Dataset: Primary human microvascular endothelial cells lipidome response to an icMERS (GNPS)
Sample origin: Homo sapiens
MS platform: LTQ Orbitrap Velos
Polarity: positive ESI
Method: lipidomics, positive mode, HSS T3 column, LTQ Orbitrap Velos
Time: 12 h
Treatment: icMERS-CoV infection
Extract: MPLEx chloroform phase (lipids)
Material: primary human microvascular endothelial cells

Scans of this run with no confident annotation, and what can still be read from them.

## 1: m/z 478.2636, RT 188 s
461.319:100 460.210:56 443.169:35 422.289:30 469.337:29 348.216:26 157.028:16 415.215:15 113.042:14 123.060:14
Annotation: Ion formula probably C22H40NO10+. A better scan would help confirm this. Much of the strong signal is not assigned to this ion.

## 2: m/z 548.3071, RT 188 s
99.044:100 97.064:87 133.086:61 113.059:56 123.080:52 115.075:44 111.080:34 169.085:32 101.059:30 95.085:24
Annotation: Fragments with one fitting formula: 133.086 C6H13O3+, 95.085 C7H11+. Formula candidates: C26H46NO11+, score 0.20.

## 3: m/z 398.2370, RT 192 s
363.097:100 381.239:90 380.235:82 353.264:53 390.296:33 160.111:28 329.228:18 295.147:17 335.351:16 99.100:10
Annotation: Fragments with one fitting formula: 160.111 C11H14N+.

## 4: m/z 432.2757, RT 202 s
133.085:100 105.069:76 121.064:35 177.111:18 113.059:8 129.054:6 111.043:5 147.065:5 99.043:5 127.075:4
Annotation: Formula candidates: C22H42NO5S+, score 0.87. The first would be C22H41NO5S as [M+H]+. Under C22H42NO5S+: fragment formulas: 147.065 C6H11O4+, 129.054 C6H9O3+, 121.064 C8H9O+, 113.059 C6H9O2+, 111.043 C6H7O2+, 105.069 C8H9+, 99.043 C5H7O2+.

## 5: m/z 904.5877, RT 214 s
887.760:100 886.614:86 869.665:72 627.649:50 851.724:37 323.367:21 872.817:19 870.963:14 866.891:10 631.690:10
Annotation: Ion formula probably C47H87NO13P+. Much of the strong signal is not assigned to this ion.

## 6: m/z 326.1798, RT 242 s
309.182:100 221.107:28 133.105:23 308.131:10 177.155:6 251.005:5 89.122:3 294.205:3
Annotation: Ion formula C13H28NO8+; adduct and structure open. A better scan would help confirm this. Much of the strong signal is not assigned to this ion.

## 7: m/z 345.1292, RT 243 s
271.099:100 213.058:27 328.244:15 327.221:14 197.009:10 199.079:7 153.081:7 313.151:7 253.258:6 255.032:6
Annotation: Ion formula probably C17H22NaO6+.

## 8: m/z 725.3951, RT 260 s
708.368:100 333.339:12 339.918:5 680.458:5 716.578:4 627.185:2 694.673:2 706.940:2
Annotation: Precursor loses NH3 to 708.368. Formula candidates: C40H57N2O10+, score 0.47.

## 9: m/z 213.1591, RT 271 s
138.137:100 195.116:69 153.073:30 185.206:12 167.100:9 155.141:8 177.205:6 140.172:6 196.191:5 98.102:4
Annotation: Ion formula probably C11H21N2O2+. A better scan would help confirm this. Much of the strong signal is not assigned to this ion.

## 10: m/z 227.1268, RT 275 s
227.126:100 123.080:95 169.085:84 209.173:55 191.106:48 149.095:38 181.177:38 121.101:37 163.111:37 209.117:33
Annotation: Ion C12H19O4+, likely [M+H]+ of C12H18O4; structure open.
Assigned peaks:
  121.101 C9H13+
  123.080 C8H11O+
  149.095 C10H13O+
  163.111 C11H15O+
  169.085 C9H13O3+
  191.106 C12H15O2+
  209.117 C12H17O3+
  227.126 C12H19O4+ (precursor)

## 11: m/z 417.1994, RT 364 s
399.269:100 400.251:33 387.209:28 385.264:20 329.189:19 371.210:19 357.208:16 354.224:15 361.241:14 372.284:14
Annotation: No confident match or formula.

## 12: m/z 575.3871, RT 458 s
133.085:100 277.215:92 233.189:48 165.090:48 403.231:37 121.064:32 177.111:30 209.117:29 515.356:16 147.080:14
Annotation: Formula candidates: C29H55N2O9+, score 0.32.

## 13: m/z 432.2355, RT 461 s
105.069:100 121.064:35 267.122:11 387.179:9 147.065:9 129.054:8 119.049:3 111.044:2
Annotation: Ion formula probably C24H34NO6+.
Assigned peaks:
  105.069 C8H9+
  121.064 C8H9O+
  129.054 C6H9O3+
  147.065 C6H11O4+
  267.122 C14H19O5+
  387.179 C22H27O6+

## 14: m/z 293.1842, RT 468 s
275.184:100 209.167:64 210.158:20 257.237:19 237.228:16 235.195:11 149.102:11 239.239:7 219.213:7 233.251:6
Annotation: Ion formula probably C16H25N2O3+.

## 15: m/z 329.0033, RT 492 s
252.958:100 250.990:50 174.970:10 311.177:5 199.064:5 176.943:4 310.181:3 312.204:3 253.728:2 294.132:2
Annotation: Ion formula C10H14KN2O4S2+; adduct and structure open. A better scan would help confirm this. Much of the strong signal is not assigned to this ion.

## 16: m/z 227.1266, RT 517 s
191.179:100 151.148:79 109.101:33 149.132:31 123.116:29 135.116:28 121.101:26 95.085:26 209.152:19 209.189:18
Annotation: Ion C12H19O4+, likely [M+H]+ of C12H18O4; structure open.
Assigned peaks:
  95.085 C7H11+
  109.101 C8H13+
  121.101 C9H13+
  123.116 C9H15+
  135.116 C10H15+
  149.132 C11H17+

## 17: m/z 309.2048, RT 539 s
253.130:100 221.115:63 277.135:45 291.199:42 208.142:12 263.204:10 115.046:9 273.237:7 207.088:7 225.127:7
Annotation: Ion formula C18H29O4+; adduct and structure open. A better scan would help confirm this. Much of the strong signal is not assigned to this ion.

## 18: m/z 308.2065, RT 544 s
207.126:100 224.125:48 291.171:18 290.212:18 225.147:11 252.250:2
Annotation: Formula candidates: C14H30NO6+, score 0.20.

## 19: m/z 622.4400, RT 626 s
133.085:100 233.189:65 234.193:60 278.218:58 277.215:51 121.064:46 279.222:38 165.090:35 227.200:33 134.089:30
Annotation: Ion formula probably C32H62NO10+. The selected precursor is its M+2 isotope peak.

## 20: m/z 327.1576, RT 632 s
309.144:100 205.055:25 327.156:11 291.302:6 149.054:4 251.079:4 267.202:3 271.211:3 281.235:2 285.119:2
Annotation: Ion formula C20H23O4+; adduct and structure open. A better scan would help confirm this.

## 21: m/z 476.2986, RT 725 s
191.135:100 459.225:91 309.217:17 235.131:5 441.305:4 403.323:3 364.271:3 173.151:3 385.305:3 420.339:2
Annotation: Ion formula C27H42NO6+; adduct and structure open. A better scan would help confirm this. Much of the strong signal is not assigned to this ion.

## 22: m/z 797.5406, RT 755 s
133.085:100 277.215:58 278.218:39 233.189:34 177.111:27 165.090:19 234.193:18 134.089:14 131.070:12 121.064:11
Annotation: Ion formula probably C40H78NO14+. The selected precursor is its M+1 isotope peak.

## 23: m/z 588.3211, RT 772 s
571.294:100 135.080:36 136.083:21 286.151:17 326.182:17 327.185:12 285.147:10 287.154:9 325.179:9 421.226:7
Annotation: Precursor loses NH3 to 571.294.

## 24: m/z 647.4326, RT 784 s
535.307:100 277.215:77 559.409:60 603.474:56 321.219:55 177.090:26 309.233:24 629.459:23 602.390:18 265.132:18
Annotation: Ion formula C34H63O11+; adduct and structure open. A better scan would help confirm this.

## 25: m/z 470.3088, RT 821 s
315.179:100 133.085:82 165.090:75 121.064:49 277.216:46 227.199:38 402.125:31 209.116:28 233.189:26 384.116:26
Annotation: Formula candidates: C25H44NO7+, score 0.58. Under C25H44NO7+: fragments: 315.179 C16H27O6+, 277.216 C18H29O2+, 233.189 C16H25O+, 227.199 C14H27O2+, 209.116 C12H17O3+, 165.090 C10H13O2+, 121.064 C8H9O+.

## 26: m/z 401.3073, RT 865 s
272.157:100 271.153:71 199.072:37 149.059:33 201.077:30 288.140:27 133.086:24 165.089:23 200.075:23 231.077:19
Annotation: Ion formula C22H42NO5+; adduct and structure open. The selected precursor is its M+1 isotope peak.

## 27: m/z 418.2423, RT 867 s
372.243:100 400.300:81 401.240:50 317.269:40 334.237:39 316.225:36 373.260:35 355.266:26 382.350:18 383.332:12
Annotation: Ion formula C21H32N5O4+; adduct and structure open. A better scan would help confirm this.

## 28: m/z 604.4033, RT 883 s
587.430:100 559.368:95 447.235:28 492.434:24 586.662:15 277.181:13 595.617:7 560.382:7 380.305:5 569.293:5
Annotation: Ion formula probably C31H58NO10+. A better scan would help confirm this. Much of the strong signal is not assigned to this ion.

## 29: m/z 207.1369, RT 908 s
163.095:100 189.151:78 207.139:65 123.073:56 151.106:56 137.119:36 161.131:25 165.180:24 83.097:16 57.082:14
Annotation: Precursor loses CH2O2 to 161.131.

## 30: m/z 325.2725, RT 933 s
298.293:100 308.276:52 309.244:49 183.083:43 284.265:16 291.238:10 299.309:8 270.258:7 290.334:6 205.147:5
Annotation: Ion formula probably C20H37O3+. Another ion of the same compound would help confirm this. Much of the strong signal is not assigned to this ion.

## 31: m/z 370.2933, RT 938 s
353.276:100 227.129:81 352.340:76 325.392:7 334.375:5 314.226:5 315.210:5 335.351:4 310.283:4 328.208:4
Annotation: Ion formula C21H40NO4+; adduct and structure open. A better scan would help confirm this. Much of the strong signal is not assigned to this ion.

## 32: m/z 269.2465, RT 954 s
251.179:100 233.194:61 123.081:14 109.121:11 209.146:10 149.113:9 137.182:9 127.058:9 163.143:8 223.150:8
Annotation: Ion formula probably C17H33O2+. Much of the strong signal is not assigned to this ion.

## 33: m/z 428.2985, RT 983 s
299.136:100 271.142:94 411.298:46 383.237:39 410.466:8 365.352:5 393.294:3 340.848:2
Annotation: Ion formula C23H42NO6+; adduct and structure open. A better scan would help confirm this.
Assigned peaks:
  271.142 C13H21NO5+•
  411.298 C23H41NO5+•

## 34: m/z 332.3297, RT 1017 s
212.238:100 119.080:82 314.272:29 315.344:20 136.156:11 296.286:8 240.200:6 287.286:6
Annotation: Ion formula probably C23H42N+.
